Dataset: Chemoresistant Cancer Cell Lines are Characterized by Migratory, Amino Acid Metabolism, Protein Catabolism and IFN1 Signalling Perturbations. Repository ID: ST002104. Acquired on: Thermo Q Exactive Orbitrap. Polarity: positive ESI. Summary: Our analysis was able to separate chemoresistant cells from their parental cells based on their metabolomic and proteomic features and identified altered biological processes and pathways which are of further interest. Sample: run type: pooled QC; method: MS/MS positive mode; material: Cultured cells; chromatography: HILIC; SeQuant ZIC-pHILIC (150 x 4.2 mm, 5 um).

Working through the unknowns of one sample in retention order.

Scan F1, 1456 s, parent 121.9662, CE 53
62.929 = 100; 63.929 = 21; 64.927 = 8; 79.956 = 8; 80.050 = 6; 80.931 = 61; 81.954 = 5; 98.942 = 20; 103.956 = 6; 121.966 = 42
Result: Reads as inorganic or metal-containing ion. Confidence 0.80. The spectrum may be mixed.

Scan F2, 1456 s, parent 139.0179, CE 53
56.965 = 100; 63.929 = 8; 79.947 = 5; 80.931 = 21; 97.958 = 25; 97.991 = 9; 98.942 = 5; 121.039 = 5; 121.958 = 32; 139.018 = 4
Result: Reads as inorganic or metal-containing ion. Confidence 0.80.

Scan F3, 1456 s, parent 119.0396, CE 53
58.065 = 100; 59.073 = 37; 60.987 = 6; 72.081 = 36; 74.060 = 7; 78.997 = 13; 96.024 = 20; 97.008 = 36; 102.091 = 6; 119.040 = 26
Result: By mass alone: 74.060 C3H8NO+, 58.065 C3H8N+. Formula: undetermined. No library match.

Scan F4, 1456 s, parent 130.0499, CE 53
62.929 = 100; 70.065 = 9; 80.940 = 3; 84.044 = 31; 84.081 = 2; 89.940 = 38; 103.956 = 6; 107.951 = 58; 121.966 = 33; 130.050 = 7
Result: Best ion formula, uncertain: C5H8NO3+. Much of the strong signal is not assigned to this ion.

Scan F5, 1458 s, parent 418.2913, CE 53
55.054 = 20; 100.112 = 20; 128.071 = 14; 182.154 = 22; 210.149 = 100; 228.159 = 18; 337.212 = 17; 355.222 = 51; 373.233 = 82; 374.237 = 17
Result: Best ion formula, uncertain: C20H40N3O6+. Confidence 0.68.
Assigned peaks: 55.054 = C4H7+; 100.112 = C6H14N+; 128.071 = C6H10NO2+; 182.154 = C11H20NO+; 210.149 = C12H20NO2+; 228.159 = C12H22NO3+; 337.212 = C18H29N2O4+ (loss of C2H11NO2); 355.222 = C18H31N2O5+ (loss of C2H9NO); 373.233 = C18H33N2O6+ (loss of C2H7N)

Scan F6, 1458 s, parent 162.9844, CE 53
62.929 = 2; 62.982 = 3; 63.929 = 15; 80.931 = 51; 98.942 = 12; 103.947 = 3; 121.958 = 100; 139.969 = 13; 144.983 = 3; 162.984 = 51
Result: Reads as inorganic or metal-containing ion. Confidence 0.80.

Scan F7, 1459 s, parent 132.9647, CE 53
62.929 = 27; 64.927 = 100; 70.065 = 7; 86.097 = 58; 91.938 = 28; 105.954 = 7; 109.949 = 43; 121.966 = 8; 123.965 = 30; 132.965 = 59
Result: Formula: undetermined. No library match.

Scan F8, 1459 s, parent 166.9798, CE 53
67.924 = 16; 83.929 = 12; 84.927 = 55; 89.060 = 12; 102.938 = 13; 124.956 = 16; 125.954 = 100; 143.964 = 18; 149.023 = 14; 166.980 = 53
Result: Formula: undetermined. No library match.

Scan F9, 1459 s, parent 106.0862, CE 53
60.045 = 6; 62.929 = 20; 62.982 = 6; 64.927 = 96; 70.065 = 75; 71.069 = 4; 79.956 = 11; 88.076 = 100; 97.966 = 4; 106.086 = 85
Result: [M+H]+ of C4H11NO2; best candidate, uncertain: Diethanolamine, OCCNCCO. The call may need more than this one scan. Confidence 0.54. The spectrum may be mixed.
Assigned peaks: 60.045 = C2H6NO+ (loss of C2H6O); 70.065 = C4H8N+ (loss of 2 H2O); 88.076 = C4H10NO+ (loss of H2O); 106.086 = C4H12NO2+ precursor
Candidates for C4H11NO2 [M+H]+, with the chance of each: Diethanolamine, OCCNCCO (0.54); other (0.46)

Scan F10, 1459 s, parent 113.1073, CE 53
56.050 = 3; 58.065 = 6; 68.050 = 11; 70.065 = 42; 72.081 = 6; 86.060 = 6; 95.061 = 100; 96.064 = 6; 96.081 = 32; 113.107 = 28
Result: Likely formula C6H12N2 ([M+H]+, ion C6H13N2+).

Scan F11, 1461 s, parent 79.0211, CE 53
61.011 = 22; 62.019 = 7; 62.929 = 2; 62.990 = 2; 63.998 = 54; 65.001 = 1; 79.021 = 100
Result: [M+H]+ of C2H6OS; probably Dimethyl sulfoxide, C[S+](C)[O-] or a near isomer. Confidence 0.83.
Assigned peaks: 61.011 = C2H5S+ (loss of H2O); 62.990 = CH3OS+ (loss of CH4); 79.021 = C2H7OS+ precursor
Candidates for C2H6OS [M+H]+, with the chance of each: Dimethyl sulfoxide, C[S+](C)[O-] (0.45); other (0.55)

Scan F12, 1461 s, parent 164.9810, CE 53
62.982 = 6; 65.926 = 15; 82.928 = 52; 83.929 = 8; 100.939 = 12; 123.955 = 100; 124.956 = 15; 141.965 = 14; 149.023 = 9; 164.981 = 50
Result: Reads as inorganic or metal-containing ion. Confidence 0.80.

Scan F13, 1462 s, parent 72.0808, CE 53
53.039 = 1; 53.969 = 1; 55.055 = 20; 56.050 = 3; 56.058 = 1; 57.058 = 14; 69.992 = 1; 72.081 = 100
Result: Likely formula C4H9N ([M+H]+, ion C4H10N+). Confidence 0.90.
Assigned peaks: 55.055 = C4H7+ (loss of NH3); 56.050 = C3H6N+ (loss of CH4); 72.081 = C4H10N+ precursor
Candidates, with the chance of each: Pyrrolidine, C1CCNC1 as [M+H]+ (0.12); 1-amino-2-methylpropan-2-ol, CC(C)(O)CN as [M+H-H2O]+ (0.05); other (0.83)

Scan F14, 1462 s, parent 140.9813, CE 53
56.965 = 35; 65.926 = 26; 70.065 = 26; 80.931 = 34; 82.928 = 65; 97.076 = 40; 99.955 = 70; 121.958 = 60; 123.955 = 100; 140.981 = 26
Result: Reads as inorganic or metal-containing ion. Confidence 0.80.

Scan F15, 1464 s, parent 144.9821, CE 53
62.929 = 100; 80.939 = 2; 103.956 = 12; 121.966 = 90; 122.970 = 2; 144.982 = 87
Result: Reads as inorganic or metal-containing ion. Confidence 0.80.

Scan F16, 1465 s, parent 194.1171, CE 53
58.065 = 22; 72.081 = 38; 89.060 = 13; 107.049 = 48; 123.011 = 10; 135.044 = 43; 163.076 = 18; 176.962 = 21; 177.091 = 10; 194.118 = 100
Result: Likely formula C11H15NO2 ([M+H]+, ion C11H16NO2+). Confidence 0.71.
Assigned peaks: 58.065 = C3H8N+; 72.081 = C4H10N+; 107.049 = C7H7O+ (loss of C4H9NO); 135.044 = C8H7O2+ (loss of C3H9N); 163.076 = C10H11O2+ (loss of CH5N); 177.091 = C11H13O2+ (loss of NH3); 194.118 = C11H16NO2+ precursor

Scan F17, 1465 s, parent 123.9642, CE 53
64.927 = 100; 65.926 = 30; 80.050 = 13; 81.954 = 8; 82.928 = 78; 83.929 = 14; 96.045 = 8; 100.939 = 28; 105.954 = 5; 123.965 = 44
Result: Reads as inorganic or metal-containing ion. Confidence 0.80. The spectrum may be mixed.

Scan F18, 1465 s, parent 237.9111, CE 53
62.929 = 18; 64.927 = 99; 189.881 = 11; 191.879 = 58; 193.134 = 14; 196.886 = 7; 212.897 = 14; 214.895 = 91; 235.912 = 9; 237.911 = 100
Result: Reads as inorganic or metal-containing ion. Confidence 0.80.

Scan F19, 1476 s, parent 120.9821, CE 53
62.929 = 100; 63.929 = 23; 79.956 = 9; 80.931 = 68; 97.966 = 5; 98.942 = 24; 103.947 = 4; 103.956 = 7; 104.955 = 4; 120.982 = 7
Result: Reads as inorganic or metal-containing ion. Confidence 0.80.

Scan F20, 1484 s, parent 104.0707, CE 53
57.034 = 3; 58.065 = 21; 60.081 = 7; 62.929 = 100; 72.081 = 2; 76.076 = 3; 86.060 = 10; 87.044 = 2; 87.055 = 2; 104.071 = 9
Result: Likely formula C4H9NO2 ([M+H]+, ion C4H10NO2+). Much of the strong signal is not assigned to this ion. The spectrum may be mixed.

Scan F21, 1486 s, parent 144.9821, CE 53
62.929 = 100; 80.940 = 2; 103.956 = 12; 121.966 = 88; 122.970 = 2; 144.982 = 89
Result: Reads as inorganic or metal-containing ion. Confidence 0.80.

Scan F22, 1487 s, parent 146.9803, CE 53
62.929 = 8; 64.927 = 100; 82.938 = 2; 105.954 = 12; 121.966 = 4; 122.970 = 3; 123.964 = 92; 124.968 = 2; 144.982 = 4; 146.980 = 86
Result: Reads as inorganic or metal-containing ion. Confidence 0.80.

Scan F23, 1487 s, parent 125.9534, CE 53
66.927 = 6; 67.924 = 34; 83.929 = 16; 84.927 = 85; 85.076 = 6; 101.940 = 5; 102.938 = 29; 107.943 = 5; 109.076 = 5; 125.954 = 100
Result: Reads as inorganic or metal-containing ion. Confidence 0.80.

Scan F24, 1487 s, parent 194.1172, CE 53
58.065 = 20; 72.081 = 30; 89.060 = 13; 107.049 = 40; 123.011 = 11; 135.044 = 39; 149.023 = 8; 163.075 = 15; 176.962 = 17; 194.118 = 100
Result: Likely formula C11H15NO2 ([M+H]+, ion C11H16NO2+). Confidence 0.84.
Assigned peaks: 58.065 = C3H8N+; 72.081 = C4H10N+; 107.049 = C7H7O+ (loss of C4H9NO); 135.044 = C8H7O2+ (loss of C3H9N); 163.075 = C10H11O2+ (loss of CH5N); 194.118 = C11H16NO2+ precursor
Candidates for C11H15NO2 [M+H]+, with the chance of each: 3,4-Methylenedioxy-N-methylamphetamine (MDMA), CNC(C)Cc1ccc2c(c1)OCO2 (0.12); other (0.88)

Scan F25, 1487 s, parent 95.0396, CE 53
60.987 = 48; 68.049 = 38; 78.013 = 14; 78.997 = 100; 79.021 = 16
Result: Losses from the precursor: NH3 to 78.013. Formula: undetermined. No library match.

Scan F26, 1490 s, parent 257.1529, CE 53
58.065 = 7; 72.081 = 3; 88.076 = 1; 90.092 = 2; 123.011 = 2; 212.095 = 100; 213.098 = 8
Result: Losses from the precursor: C2H7N to 212.095. By mass alone: 58.065 C3H8N+. Formula: undetermined. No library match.

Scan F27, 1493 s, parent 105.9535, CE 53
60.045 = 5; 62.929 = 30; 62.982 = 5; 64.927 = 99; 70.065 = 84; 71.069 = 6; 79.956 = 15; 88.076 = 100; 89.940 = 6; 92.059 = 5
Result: Formula: undetermined. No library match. The spectrum may be mixed.

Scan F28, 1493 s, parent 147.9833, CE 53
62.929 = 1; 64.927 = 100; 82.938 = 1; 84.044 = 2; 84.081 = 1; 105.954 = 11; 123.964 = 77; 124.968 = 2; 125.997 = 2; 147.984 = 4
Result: Reads as inorganic or metal-containing ion. Confidence 0.80.

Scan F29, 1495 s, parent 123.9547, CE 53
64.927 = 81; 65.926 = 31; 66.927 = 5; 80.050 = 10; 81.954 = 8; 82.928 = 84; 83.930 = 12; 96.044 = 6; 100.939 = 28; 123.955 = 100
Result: Reads as inorganic or metal-containing ion. Confidence 0.80.

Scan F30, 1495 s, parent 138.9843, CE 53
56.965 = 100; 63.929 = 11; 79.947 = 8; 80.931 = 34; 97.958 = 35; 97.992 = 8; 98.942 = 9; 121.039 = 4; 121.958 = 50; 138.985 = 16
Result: Reads as inorganic or metal-containing ion. Confidence 0.80. The spectrum may be mixed.

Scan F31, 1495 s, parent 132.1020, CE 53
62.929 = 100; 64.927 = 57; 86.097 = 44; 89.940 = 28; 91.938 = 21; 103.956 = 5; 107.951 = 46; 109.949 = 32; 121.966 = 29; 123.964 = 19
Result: Likely formula C6H13NO2 ([M+H]+, ion C6H14NO2+). Much of the strong signal is not assigned to this ion.

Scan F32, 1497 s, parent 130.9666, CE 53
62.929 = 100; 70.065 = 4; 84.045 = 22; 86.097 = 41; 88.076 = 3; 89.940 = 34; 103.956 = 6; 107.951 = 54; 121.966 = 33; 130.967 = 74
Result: Probably not a sample metabolite as such: copper adduct ion, CuC3H4N2+. Confidence 0.96.

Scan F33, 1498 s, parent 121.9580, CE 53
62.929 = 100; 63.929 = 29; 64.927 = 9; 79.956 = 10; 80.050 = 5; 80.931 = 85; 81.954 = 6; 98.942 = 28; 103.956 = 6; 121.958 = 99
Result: Reads as inorganic or metal-containing ion. Confidence 0.80.

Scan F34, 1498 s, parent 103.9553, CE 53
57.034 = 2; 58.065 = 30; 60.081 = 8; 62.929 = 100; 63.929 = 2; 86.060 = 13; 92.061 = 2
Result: Formula: undetermined. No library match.
